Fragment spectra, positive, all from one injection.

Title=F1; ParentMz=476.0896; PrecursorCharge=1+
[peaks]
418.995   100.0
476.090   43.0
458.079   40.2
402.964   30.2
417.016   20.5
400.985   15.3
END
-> Precursor loses H2O to 458.079, C3H9N to 417.016. Formula: undetermined. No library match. Retention 496 s.

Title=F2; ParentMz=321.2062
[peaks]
250.152   100.0
151.075   95.1 = C9H11O2+
123.080   91.0
149.060   90.2 = C9H9O2+
303.196   82.6 = C19H27O3+
93.070   73.7 = C7H9+
109.065   73.2 = C7H9O+
121.101   69.7
107.086   69.6 = C8H11+
95.086   68.4 = C7H11+
170.126   67.0
119.086   58.8 = C9H11+
304.139   57.8
99.044   57.3 = C5H7O2+
135.080   56.4
285.185   54.7 = C19H25O2+
133.101   52.0
149.096   49.0
95.049   48.9 = C6H7O+
321.206   48.1 = C19H29O4+ (precursor)
151.112   47.9 = C10H15O+
111.080   47.1 = C7H11O+
END
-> Likely formula C19H28O4 ([M+H]+, ion C19H29O4+). (p = 0.91). Retention 493 s.
Possible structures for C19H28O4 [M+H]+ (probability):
  CC(=CC=CC(C)=CCC(O)CC(C)O)C=C(C)C=CC(=O)O: 0.08
  CC1CCC(O)C(C)C=CC(=O)OC(C)C(C)C=CC=CC1=O: 0.07
  other: 0.85

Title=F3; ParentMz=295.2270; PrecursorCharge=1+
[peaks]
161.060   100.0
133.065   81.7 = C9H9O+
99.044   36.9 = C5H7O2+
121.101   32.6
95.086   29.5 = C7H11+
107.086   28.4 = C8H11+
277.180   28.0
105.070   23.2 = C8H9+
93.070   22.6 = C7H9+
133.101   20.8
109.065   20.8 = C7H9O+
259.169   19.8
153.091   18.6 = C9H13O2+
149.133   18.2 = C11H17+
159.117   18.1 = C12H15+
81.070   16.7 = C6H9+
173.133   16.7
295.227   16.6 = C18H31O3+ (precursor)
149.096   15.9
123.080   15.7
113.096   15.5 = C7H13O+
125.096   15.0 = C8H13O+
END
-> Ion formula C18H31O3+; adduct and structure open. (p = 0.99). Retention 501 s.

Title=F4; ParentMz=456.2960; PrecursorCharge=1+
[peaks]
421.261   100.0
403.249   64.5 = C24H35O5+
209.117   42.5 = C12H17O3+
183.102   42.2 = C10H15O3+
385.238   32.3 = C24H33O4+
125.060   32.0 = C7H9O2+
99.044   30.1 = C5H7O2+
167.107   28.1 = C10H15O2+
165.091   26.1 = C10H13O2+
109.065   22.0 = C7H9O+
107.086   20.9 = C8H11+
133.101   20.8
95.086   20.7 = C7H11+
153.091   20.4 = C9H13O2+
251.164   20.2 = C15H23O3+
263.164   20.2 = C16H23O3+
139.075   20.1 = C8H11O2+
111.080   19.9 = C7H11O+
123.081   19.0
93.070   18.6 = C7H9+
125.096   17.3 = C8H13O+
149.096   16.9
END
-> Likely formula C24H38O7 ([M+NH4]+, ion C24H42NO7+). (p = 0.90). Retention 502 s.

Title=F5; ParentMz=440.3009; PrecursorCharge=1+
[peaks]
251.164   100.0 = C15H23O3+
233.154   60.0 = C15H21O2+
191.143   31.6 = C13H19O+
215.143   29.8 = C15H19O+
99.044   28.3 = C5H7O2+
172.133   27.1 = C9H18NO2+
405.227   25.8
175.112   24.3 = C12H15O+
109.065   21.8 = C7H9O+
387.216   21.2
95.049   20.0 = C6H7O+
173.133   19.5 = C13H17+
183.102   18.3 = C10H15O3+
109.101   18.2 = C8H13+
95.086   17.9 = C7H11+
173.117   17.9 = C9H17O3+
195.102   17.9 = C11H15O3+
167.107   16.8 = C10H15O2+
123.080   15.8
135.080   15.5
151.112   15.2 = C10H15O+
107.086   15.1 = C8H11+
END
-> Tentative composition C24H42NO6+. (p = 0.90). Retention 493 s.

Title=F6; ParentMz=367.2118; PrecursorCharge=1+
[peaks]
349.202   100.0 = C20H29O5+
331.191   95.5 = C20H27O4+
99.044   89.2 = C5H7O2+
205.122   84.8 = C13H17O2+
223.133   63.7 = C13H19O3+
109.065   56.0 = C7H9O+
107.086   54.7 = C8H11+
263.164   50.7 = C16H23O3+
111.080   48.4 = C7H11O+
367.212   47.9 = C20H31O6+ (precursor)
139.075   46.6 = C8H11O2+
125.096   46.6 = C8H13O+
123.080   46.0
165.091   44.6 = C10H13O2+
183.102   43.9 = C10H15O3+
167.107   43.0 = C10H15O2+
93.070   42.8 = C7H9+
95.086   42.5 = C7H11+
133.101   41.6
119.086   40.4 = C9H11+
149.096   38.9
145.101   38.8
END
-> Ion formula C20H31O6+; adduct and structure open. This scan alone may not settle the call. (p = 0.97). Retention 502 s.

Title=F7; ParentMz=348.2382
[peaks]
197.117   100.0
135.102   67.8 = C6H15O3+
137.096   33.3 = C9H13O+
179.107   30.7 = C11H15O2+
163.133   13.7 = C8H19O3+
151.112   13.5 = C10H15O+
151.075   12.4 = C9H11O2+
169.086   11.4 = C9H13O3+
89.060   11.3 = C4H9O2+
129.055   8.8 = C6H9O3+
101.060   8.3 = C5H9O2+
133.101   7.0
119.086   5.5 = C9H11+
99.044   5.1 = C5H7O2+
109.065   4.7 = C7H9O+
161.096   4.6 = C11H13O+
117.091   4.4 = C6H13O2+
END
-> Likely formula C17H30O6 ([M+NH4]+, ion C17H34NO6+). This scan alone may not settle the call. (p = 0.89). Retention 498 s.

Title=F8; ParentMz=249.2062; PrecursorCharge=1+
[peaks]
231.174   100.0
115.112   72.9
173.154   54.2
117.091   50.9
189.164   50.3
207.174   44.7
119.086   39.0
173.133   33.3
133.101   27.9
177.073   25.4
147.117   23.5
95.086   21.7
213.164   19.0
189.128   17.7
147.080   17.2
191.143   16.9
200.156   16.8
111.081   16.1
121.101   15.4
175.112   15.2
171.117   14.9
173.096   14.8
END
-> Likely formula C13H28O4 ([M+H]+, ion C13H29O4+). Retention 494 s.

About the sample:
Source given for the study: environmental samples
Instrument: Q Exactive
Study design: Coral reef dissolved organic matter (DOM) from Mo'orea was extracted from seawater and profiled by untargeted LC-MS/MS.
Setting: coral reef, Mo'orea
Method: Q Exactive LC-MS/MS, PPL extract
Material: seawater DOM (PPL extract)
Data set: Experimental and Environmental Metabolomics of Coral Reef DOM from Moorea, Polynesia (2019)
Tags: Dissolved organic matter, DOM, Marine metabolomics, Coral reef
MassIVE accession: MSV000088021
